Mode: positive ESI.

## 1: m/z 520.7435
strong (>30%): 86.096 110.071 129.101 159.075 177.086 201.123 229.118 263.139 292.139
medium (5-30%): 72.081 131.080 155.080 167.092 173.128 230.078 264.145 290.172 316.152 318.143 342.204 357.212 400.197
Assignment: By mass alone: 159.075 C6H11N2O3+, 110.071 C5H8N3+, 86.096 C5H12N+. Possible markers: 110.071 (histidine immonium), 86.096 (leucine or isoleucine immonium). Eluted at 204 s.

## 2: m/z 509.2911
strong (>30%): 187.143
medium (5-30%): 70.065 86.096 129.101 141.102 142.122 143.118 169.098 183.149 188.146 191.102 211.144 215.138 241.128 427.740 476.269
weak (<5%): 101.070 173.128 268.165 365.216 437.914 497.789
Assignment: By mass alone: 143.118 C7H15N2O+, 141.102 C7H13N2O+, 86.096 C5H12N+, 70.065 C4H8N+. Eluted at 204 s.

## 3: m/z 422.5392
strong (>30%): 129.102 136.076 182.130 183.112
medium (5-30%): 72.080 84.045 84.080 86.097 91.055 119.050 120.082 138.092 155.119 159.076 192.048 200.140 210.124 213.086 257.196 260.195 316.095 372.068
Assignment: By mass alone: 136.076 C8H10NO+, 129.102 C6H13N2O+, 86.097 C5H12N+, 84.080 C5H10N+, 72.080 C4H10N+. Possible markers: 136.076 (tyrosine immonium), 84.080 (lysine or pipecolate immonium). Eluted at 205 s.

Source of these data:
Source given for the study: food metagenome
Acquired on: maXis
Sample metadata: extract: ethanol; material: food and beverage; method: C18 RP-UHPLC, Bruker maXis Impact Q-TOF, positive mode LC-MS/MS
Title: Global Foodomics dataset 3500
